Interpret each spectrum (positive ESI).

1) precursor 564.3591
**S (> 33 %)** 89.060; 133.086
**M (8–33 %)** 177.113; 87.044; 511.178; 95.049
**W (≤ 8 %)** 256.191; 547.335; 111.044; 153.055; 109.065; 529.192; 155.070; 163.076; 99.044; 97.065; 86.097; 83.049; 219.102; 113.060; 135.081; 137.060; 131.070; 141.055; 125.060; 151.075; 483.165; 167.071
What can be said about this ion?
Likely dodecaethylene glycol, OCCOCCOCCOCCOCCOCCOCCOCCOCCOCCOCCOCCO (C24H50O13, [M+NH4]+). Elutes at 4.3 min.
Fragment ions: 83.049 C5H7O+; 87.044 C4H7O2+; 89.060 C4H9O2+ (*CCOCCO); 95.049 C6H7O+; 97.065 C6H9O+; 99.044 C5H7O2+; 109.065 C7H9O+; 111.044 C6H7O2+; 113.060 C6H9O2+; 125.060 C7H9O2+; 131.070 C6H11O3+; 133.086 C6H13O3+ (*CCOCCOCCO); 135.081 C9H11O+; 137.060 C8H9O2+; 141.055 C7H9O3+; 151.075 C9H11O2+; 153.055 C8H9O3+; 155.070 C8H11O3+; 163.076 C10H11O2+; 167.071 C9H11O3+; 177.113 C8H17O4+ (*CCOCCOCCOCCO); 219.102 C13H15O3+; 256.191 C14H26NO3+
Chance of each structure for C24H50O13 [M+NH4]+: dodecaethylene glycol, OCCOCCOCCOCCOCCOCCOCCOCCOCCOCCOCCOCCO 0.89; something else 0.11

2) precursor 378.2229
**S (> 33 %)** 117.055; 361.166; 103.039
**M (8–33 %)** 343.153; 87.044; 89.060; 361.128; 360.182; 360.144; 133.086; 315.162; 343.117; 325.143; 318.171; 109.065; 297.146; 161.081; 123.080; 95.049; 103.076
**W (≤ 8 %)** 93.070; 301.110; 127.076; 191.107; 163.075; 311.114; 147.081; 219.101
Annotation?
Small ions: 161.081 C7H13O4+, 133.086 C6H13O3+, 127.076 C7H11O2+, 123.080 C8H11O+, 117.055 C5H9O3+, 109.065 C7H9O+, 103.076 C5H11O2+, 103.039 C4H7O3+, 95.049 C6H7O+, 93.070 C7H9+, 89.060 C4H9O2+, 87.044 C4H7O2+. Often a marker: 89.060 (polyethylene glycol unit); isomers are possible. Elutes at 5.5 min.

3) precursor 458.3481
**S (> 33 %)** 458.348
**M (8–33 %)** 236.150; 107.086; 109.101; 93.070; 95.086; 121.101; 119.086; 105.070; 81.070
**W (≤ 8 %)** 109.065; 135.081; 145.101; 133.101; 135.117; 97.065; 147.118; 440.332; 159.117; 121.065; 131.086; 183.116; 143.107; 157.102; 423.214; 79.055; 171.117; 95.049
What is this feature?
C25H48NO6+; most likely C25H47NO6 as [M+H]+. No structure assigned. Elutes at 9.6 min.
Fragment ions: 79.055 C6H7+; 81.070 C6H9+; 93.070 C7H9+; 95.049 C6H7O+; 95.086 C7H11+; 97.065 C6H9O+; 105.070 C8H9+; 107.086 C8H11+; 109.065 C7H9O+; 109.101 C8H13+; 119.086 C9H11+; 121.065 C8H9O+; 121.101 C9H13+; 131.086 C10H11+; 133.101 C10H13+; 135.081 C9H11O+; 135.117 C10H15+; 143.107 C8H15O2+; 145.101 C11H13+; 147.118 C11H15+; 157.102 C12H13+; 159.117 C12H15+; 171.117 C13H15+; 236.150 C10H22NO5+; 458.348 precursor

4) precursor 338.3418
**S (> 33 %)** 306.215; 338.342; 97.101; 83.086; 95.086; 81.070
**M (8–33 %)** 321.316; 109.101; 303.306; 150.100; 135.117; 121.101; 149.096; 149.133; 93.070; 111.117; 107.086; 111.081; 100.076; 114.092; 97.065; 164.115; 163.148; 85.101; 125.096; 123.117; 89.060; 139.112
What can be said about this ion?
Ion formula C22H44NO+; adduct and structure open. Elutes at 10.7 min.
Fragment ions: 81.070 C6H9+; 83.086 C6H11+; 85.101 C6H13+; 93.070 C7H9+; 95.086 C7H11+; 97.065 C6H9O+; 97.101 C7H13+; 100.076 C5H10NO+; 107.086 C8H11+; 109.101 C8H13+; 111.081 C7H11O+; 111.117 C8H15+; 114.092 C6H12NO+; 121.101 C9H13+; 123.117 C9H15+; 125.096 C8H13O+; 135.117 C10H15+; 139.112 C9H15O+; 149.133 C11H17+; 163.148 C12H19+; 303.306 C22H39+ loss of H2O + NH3; 321.316 C22H41O+ loss of NH3; 338.342 precursor

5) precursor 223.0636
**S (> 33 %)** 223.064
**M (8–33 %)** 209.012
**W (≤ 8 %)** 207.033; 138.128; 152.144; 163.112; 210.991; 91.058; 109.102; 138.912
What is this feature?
No confident match or formula. Elutes at 10.7 min.

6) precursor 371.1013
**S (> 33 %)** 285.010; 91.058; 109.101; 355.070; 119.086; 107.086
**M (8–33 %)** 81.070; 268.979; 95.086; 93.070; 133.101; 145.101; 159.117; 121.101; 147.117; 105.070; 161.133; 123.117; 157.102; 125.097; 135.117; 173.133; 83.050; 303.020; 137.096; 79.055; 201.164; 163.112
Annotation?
Small ions: 163.112 C11H15O+, 161.133 C12H17+, 159.117 C12H15+, 157.102 C12H13+, 147.117 C11H15+, 145.101 C11H13+, 137.096 C9H13O+, 135.117 C10H15+, 133.101 C10H13+, 125.097 C8H13O+, 123.117 C9H15+, 121.101 C9H13+, 119.086 C9H11+, 109.101 C8H13+, 107.086 C8H11+, 105.070 C8H9+, 95.086 C7H11+, 93.070 C7H9+, 83.050 C5H7O+, 81.070 C6H9+, 79.055 C6H7+. Elutes at 10.7 min.

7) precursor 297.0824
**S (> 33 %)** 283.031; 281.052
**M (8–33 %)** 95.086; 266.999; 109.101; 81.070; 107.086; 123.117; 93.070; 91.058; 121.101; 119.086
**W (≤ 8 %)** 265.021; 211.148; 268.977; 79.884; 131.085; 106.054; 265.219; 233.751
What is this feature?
Small ions: 131.085 C10H11+, 95.086 C7H11+, 93.070 C7H9+, 81.070 C6H9+. Elutes at 10.7 min.

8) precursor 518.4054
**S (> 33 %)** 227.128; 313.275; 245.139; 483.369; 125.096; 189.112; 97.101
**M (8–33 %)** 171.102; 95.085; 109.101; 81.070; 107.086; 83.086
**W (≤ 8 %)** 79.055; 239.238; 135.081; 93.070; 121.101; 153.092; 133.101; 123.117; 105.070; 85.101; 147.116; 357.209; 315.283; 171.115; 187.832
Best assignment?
Tentative composition C28H56NO7+. Elutes at 10.8 min.
Fragment ions: 79.055 C6H7+; 81.070 C6H9+; 83.086 C6H11+; 93.070 C7H9+; 95.085 C7H11+; 97.101 C7H13+; 105.070 C8H9+; 107.086 C8H11+; 109.101 C8H13+; 121.101 C9H13+; 123.117 C9H15+; 125.096 C8H13O+; 133.101 C10H13+; 135.081 C9H11O+; 153.092 C9H13O2+; 171.102 C9H15O3+; 189.112 C9H17O4+; 227.128 C12H19O4+; 239.238 C16H31O+; 245.139 C12H21O5+; 313.275 C19H37O3+; 483.369 C28H51O6+ loss of H2O + NH3

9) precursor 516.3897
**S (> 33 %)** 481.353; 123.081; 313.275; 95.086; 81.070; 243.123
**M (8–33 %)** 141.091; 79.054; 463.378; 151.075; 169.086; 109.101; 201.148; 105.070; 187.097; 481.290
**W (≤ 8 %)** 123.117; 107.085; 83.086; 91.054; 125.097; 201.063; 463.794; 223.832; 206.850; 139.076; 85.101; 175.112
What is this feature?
Tentative composition C28H54NO7+. Elutes at 10.8 min.
Fragment ions: 79.054 C6H7+; 81.070 C6H9+; 83.086 C6H11+; 85.101 C6H13+; 91.054 C7H7+; 95.086 C7H11+; 105.070 C8H9+; 107.085 C8H11+; 109.101 C8H13+; 123.081 C8H11O+; 123.117 C9H15+; 125.097 C8H13O+; 139.076 C8H11O2+; 141.091 C8H13O2+; 151.075 C9H11O2+; 169.086 C9H13O3+; 175.112 C12H15O+; 187.097 C9H15O4+; 243.123 C12H19O5+; 313.275 C19H37O3+; 481.353 C28H49O6+ loss of H2O + NH3

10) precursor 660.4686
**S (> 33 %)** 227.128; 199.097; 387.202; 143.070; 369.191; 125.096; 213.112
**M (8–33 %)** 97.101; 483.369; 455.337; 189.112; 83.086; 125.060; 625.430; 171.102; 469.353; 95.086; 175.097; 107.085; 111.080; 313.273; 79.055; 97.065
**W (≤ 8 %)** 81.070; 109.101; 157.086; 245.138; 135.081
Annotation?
Tentative composition C35H66NO10+. Elutes at 11.0 min.
Fragment ions: 79.055 C6H7+; 81.070 C6H9+; 83.086 C6H11+; 95.086 C7H11+; 97.065 C6H9O+; 97.101 C7H13+; 107.085 C8H11+; 109.101 C8H13+; 111.080 C7H11O+; 125.060 C7H9O2+; 125.096 C8H13O+; 135.081 C9H11O+; 143.070 C7H11O3+; 157.086 C8H13O3+; 171.102 C9H15O3+; 175.097 C8H15O4+; 189.112 C9H17O4+; 199.097 C10H15O4+; 213.112 C11H17O4+; 227.128 C12H19O4+; 245.138 C12H21O5+; 313.273 C19H37O3+; 387.202 C19H31O8+; 455.337 C26H47O6+; 469.353 C27H49O6+; 483.369 C28H51O6+

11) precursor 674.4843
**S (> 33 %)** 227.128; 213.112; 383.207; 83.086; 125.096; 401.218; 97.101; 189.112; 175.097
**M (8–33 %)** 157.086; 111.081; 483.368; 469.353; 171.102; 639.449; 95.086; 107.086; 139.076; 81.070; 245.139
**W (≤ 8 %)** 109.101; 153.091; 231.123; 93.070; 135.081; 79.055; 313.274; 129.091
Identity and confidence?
Tentative composition C36H68NO10+. Elutes at 11.1 min.
Fragment ions: 79.055 C6H7+; 81.070 C6H9+; 83.086 C6H11+; 93.070 C7H9+; 95.086 C7H11+; 97.101 C7H13+; 107.086 C8H11+; 109.101 C8H13+; 111.081 C7H11O+; 125.096 C8H13O+; 129.091 C7H13O2+; 135.081 C9H11O+; 139.076 C8H11O2+; 153.091 C9H13O2+; 157.086 C8H13O3+; 171.102 C9H15O3+; 175.097 C8H15O4+; 189.112 C9H17O4+; 213.112 C11H17O4+; 227.128 C12H19O4+; 231.123 C11H19O5+; 245.139 C12H21O5+; 313.274 C19H37O3+; 401.218 C20H33O8+; 469.353 C27H49O6+; 483.368 C28H51O6+; 639.449 C36H63O9+ loss of H2O + NH3

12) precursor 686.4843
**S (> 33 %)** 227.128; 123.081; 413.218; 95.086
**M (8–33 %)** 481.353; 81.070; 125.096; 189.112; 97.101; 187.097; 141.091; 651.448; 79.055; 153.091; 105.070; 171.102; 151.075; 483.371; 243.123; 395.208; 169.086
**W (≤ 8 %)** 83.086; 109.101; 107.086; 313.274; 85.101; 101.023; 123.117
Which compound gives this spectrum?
Tentative composition C37H68NO10+. Elutes at 11.2 min.
Fragment ions: 79.055 C6H7+; 81.070 C6H9+; 83.086 C6H11+; 95.086 C7H11+; 97.101 C7H13+; 105.070 C8H9+; 107.086 C8H11+; 109.101 C8H13+; 123.081 C8H11O+; 125.096 C8H13O+; 141.091 C8H13O2+; 151.075 C9H11O2+; 153.091 C9H13O2+; 169.086 C9H13O3+; 171.102 C9H15O3+; 187.097 C9H15O4+; 189.112 C9H17O4+; 227.128 C12H19O4+; 243.123 C12H19O5+; 313.274 C19H37O3+; 413.218 C21H33O8+; 481.353 C28H49O6+; 651.448 C37H63O9+ loss of H2O + NH3

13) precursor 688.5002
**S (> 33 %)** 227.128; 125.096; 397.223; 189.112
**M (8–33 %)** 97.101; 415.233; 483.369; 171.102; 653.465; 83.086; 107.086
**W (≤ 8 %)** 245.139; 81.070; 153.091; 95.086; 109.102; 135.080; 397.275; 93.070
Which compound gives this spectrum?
Tentative composition C37H70NO10+. Elutes at 11.3 min.
Fragment ions: 81.070 C6H9+; 83.086 C6H11+; 95.086 C7H11+; 97.101 C7H13+; 107.086 C8H11+; 109.102 C8H13+; 125.096 C8H13O+; 153.091 C9H13O2+; 171.102 C9H15O3+; 189.112 C9H17O4+; 227.128 C12H19O4+; 245.139 C12H21O5+; 415.233 C21H35O8+; 483.369 C28H51O6+; 653.465 C37H65O9+ loss of H2O + NH3

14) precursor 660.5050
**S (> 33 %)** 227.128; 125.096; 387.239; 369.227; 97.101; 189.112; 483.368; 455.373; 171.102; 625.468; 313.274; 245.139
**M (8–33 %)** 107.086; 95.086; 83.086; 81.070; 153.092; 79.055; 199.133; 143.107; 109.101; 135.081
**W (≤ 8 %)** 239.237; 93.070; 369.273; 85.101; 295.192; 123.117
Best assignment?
Tentative composition C36H70NO9+. Elutes at 11.4 min.
Fragment ions: 79.055 C6H7+; 81.070 C6H9+; 83.086 C6H11+; 85.101 C6H13+; 93.070 C7H9+; 95.086 C7H11+; 97.101 C7H13+; 107.086 C8H11+; 109.101 C8H13+; 125.096 C8H13O+; 135.081 C9H11O+; 143.107 C8H15O2+; 153.092 C9H13O2+; 171.102 C9H15O3+; 189.112 C9H17O4+; 199.133 C11H19O3+; 227.128 C12H19O4+; 239.237 C16H31O+; 245.139 C12H21O5+; 313.274 C19H37O3+; 387.239 C20H35O7+; 455.373 C27H51O5+; 483.368 C28H51O6+; 625.468 C36H65O8+ loss of H2O + NH3

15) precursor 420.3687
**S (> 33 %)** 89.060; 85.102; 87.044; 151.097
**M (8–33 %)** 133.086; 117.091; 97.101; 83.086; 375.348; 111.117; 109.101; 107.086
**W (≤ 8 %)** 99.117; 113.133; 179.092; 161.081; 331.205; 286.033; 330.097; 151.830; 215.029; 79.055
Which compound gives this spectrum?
Tentative composition C23H50NO5+. Elutes at 11.5 min.
Fragment ions: 79.055 C6H7+; 83.086 C6H11+; 85.102 C6H13+; 87.044 C4H7O2+; 97.101 C7H13+; 99.117 C7H15+; 107.086 C8H11+; 109.101 C8H13+; 111.117 C8H15+; 113.133 C8H17+; 117.091 C6H13O2+; 151.097 C6H15O4+; 161.081 C7H13O4+; 179.092 C7H15O5+; 375.348 C22H47O4+ loss of CH3NO
Chance of each structure for C23H46O5 [M+NH4]+: 2-[2-(2-pentadecoxyethoxy)ethoxy]ethyl acetate, CCCCCCCCCCCCCCCOCCOCCOCCOC(C)=O 0.11; something else 0.89

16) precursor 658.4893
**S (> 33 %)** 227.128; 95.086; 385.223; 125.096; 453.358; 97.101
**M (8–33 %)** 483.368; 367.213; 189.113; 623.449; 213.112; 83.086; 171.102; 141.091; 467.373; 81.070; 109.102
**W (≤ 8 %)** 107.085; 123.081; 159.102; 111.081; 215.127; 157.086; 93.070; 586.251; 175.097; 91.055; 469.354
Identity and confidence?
Tentative composition C36H68NO9+. Elutes at 11.5 min.
Fragment ions: 81.070 C6H9+; 83.086 C6H11+; 91.055 C7H7+; 93.070 C7H9+; 95.086 C7H11+; 97.101 C7H13+; 107.085 C8H11+; 109.102 C8H13+; 111.081 C7H11O+; 123.081 C8H11O+; 125.096 C8H13O+; 141.091 C8H13O2+; 157.086 C8H13O3+; 159.102 C8H15O3+; 171.102 C9H15O3+; 175.097 C8H15O4+; 189.113 C9H17O4+; 213.112 C11H17O4+; 215.127 C11H19O4+; 227.128 C12H19O4+; 385.223 C20H33O7+; 453.358 C27H49O5+; 467.373 C28H51O5+; 469.354 C27H49O6+; 483.368 C28H51O6+

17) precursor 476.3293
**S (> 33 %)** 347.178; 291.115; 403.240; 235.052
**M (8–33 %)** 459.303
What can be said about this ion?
[M+NH4]+ of C28H43O3P; best candidate, uncertain: bis(2,4-ditert-butylphenyl) hydrogen phosphite, CC(C)(C)c1ccc(OP(O)Oc2ccc(C(C)(C)C)cc2C(C)(C)C)c(C(C)(C)C)c1. Elutes at 11.5 min.
Fragment ions: 235.052 C12H12O3P+; 291.115 C16H20O3P+; 347.178 C20H28O3P+; 403.240 C24H36O3P+ loss of C4H11N; 459.303 C28H44O3P+ loss of NH3
Chance of each structure for C28H43O3P [M+NH4]+: bis(2,4-ditert-butylphenyl) hydrogen phosphite, CC(C)(C)c1ccc(OP(O)Oc2ccc(C(C)(C)C)cc2C(C)(C)C)c(C(C)(C)C)c1 0.57; something else 0.43

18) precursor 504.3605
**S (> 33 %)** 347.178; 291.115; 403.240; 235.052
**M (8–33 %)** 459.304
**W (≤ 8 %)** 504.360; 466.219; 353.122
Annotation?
Ranked ion formulas (unconfirmed): C30H51NO3P+ (score 0.26, explains 91%). Losses from the precursor: C2H7N to 459.304. Elutes at 11.5 min.

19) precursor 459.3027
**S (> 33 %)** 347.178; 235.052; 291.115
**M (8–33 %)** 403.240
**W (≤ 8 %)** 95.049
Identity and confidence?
C28H44O3P+; most likely C28H43O3P as [M+H]+. No structure assigned. Class: Benzene and substituted derivatives. Elutes at 11.5 min.
Fragment ions: 235.052 C12H12O3P+; 291.115 C16H20O3P+; 347.178 C20H28O3P+; 403.240 C24H36O3P+ loss of C4H8
Chance of each structure for C28H43O3P [M+H]+: bis(2,4-ditert-butylphenyl) hydrogen phosphite, CC(C)(C)c1ccc(OP(O)Oc2ccc(C(C)(C)C)cc2C(C)(C)C)c(C(C)(C)C)c1 0.49; bis(3,5-ditert-butylphenyl) hydrogen phosphite, CC(C)(C)c1cc(OP(O)Oc2cc(C(C)(C)C)cc(C(C)(C)C)c2)cc(C(C)(C)C)c1 0.03; bis(3,4-ditert-butylphenyl) hydrogen phosphite, CC(C)(C)c1ccc(OP(O)Oc2ccc(C(C)(C)C)c(C(C)(C)C)c2)cc1C(C)(C)C 0.03; something else 0.45

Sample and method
Source given for the study: Ocean Environmental Samples
Acquired on: Q Exactive
Method: Q Exactive
Title: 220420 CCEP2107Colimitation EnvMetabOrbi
Keywords: Ocean
MassIVE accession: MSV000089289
